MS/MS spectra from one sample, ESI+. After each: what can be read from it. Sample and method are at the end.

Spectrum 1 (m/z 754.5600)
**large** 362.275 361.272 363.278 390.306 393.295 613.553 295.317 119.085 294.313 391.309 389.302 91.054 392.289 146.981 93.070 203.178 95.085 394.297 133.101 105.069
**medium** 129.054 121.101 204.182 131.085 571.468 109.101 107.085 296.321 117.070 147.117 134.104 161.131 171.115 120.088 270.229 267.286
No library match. No confident formula. Small ions: 147.117 C11H15+, 133.101 C10H13+, 131.085 C10H11+, 129.054 C6H9O3+, 121.101 C9H13+, 119.085 C9H11+, 117.070 C9H9+, 109.101 C8H13+, 107.085 C8H11+, 105.069 C8H9+, 95.085 C7H11+, 93.070 C7H9+, 91.054 C7H7+. Commonly read as 91.054 (benzyl or tropylium), though other structures fit. It comes off at 56.1 min.

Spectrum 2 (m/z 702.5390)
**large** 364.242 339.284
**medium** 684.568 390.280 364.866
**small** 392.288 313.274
Tentative composition C39H77NO7P+. A better scan would help confirm this. It comes off at 56.6 min.

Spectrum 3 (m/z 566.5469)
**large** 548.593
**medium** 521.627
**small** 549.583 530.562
The ion is C36H72NO3+. A better scan would help confirm this. Some main peaks are unassigned, so the spectrum may be mixed. It comes off at 56.5 min.

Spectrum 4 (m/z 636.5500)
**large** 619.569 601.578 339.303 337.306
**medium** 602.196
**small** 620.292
Likely inorganic or metal-containing ion. It comes off at 56.9 min.

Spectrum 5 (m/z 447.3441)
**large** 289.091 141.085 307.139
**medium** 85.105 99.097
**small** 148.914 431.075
Tentative composition C28H47O4+. A better scan would help confirm this. Some main peaks are unassigned, so the spectrum may be mixed. It comes off at 56.0 min.

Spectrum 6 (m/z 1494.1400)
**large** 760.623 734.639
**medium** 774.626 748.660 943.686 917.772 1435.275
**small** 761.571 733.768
Tentative composition C80H164N2NaO16P2+. Another ion of the same compound would help confirm this. Some main peaks are unassigned, so the spectrum may be mixed. It comes off at 55.8 min.

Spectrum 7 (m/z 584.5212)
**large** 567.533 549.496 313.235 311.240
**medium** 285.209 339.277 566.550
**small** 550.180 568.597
Tentative composition C35H70NO5+. Some main peaks are unassigned, so the spectrum may be mixed. It comes off at 56.0 min.

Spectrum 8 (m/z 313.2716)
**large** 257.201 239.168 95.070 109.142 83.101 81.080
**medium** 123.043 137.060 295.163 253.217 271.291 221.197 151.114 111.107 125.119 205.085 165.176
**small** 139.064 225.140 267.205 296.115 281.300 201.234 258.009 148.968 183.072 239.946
The ion is C19H37O3+. A better scan would help confirm this. Some main peaks are unassigned, so the spectrum may be mixed. It comes off at 56.9 min.

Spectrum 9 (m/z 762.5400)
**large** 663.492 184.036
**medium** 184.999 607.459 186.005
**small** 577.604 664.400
Tentative composition C44H77NO7P+. A better scan would help confirm this. It comes off at 56.2 min.

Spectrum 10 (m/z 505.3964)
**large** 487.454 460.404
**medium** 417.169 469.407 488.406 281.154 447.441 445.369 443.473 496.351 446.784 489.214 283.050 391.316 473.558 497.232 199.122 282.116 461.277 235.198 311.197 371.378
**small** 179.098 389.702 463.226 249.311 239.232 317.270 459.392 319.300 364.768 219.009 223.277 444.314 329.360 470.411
Tentative composition C30H53N2O4+. A better scan would help confirm this. Some main peaks are unassigned, so the spectrum may be mixed. It comes off at 56.3 min.

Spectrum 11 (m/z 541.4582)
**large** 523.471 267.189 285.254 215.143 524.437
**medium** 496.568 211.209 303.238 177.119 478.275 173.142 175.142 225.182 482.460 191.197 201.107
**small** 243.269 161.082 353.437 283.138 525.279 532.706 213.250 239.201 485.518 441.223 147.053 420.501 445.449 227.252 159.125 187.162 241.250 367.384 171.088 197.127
The ion is C36H61O3+. A better scan would help confirm this. Some main peaks are unassigned, so the spectrum may be mixed. It comes off at 56.6 min.

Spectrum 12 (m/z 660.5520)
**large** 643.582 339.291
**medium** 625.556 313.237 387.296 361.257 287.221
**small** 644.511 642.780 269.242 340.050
Tentative composition C41H74NO5+. Some main peaks are unassigned, so the spectrum may be mixed. It comes off at 56.6 min.

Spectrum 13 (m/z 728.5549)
**large** 390.234 339.275
**medium** 710.583 587.576 [C40H75O2+ (CH4NO5P lost)] 390.875
**small** 669.499
C41H79NO7P+; most likely C41H78NO7P as [M+H]+. No structure assigned. A better scan would help confirm this. It comes off at 55.9 min.

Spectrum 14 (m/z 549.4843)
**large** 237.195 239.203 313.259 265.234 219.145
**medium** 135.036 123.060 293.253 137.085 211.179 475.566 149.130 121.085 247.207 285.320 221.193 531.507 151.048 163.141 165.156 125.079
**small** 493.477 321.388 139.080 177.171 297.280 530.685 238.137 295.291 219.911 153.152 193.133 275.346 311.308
Tentative composition C35H65O4+. It comes off at 56.1 min.

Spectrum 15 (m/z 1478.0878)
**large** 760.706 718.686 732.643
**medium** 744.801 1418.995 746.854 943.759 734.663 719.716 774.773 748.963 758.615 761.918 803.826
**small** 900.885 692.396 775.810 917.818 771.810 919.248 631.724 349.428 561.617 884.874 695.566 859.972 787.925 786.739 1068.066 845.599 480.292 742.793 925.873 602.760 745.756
Tentative composition C82H156N2NaO14P2+. Another ion of the same compound would help confirm this. Some main peaks are unassigned, so the spectrum may be mixed. It comes off at 55.8 min.

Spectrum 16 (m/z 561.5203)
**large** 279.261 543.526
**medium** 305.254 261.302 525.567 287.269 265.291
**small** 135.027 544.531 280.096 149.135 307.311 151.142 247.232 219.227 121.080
Tentative composition C37H69O3+. A better scan would help confirm this. Some main peaks are unassigned, so the spectrum may be mixed. It comes off at 55.8 min.

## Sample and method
Organism: Mus musculus
Mass spectrometer: LTQ Orbitrap Velos
Study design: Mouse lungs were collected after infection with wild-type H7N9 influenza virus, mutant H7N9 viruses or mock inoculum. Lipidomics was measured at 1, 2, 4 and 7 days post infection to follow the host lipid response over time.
Run details: method: lipidomics LC-MS/MS positive mode, LTQ Orbitrap Velos; time: 4 days; material: lung
Data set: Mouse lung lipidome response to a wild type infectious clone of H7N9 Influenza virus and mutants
Tags: omics, lipidomics, H7N9
